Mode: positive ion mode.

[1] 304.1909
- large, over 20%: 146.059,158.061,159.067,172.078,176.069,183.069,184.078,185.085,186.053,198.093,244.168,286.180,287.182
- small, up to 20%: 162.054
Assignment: Ion formula C18H26NO3+; adduct and structure open. RT = 5.5 min

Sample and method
Organism listed for the study: Homo sapiens
Instrument: maXis
Preparation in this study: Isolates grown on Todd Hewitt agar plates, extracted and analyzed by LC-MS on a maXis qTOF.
Medium: Todd Hewitt agar
Material: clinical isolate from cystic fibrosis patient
Title: CF Strains Todd Hewitt Agar
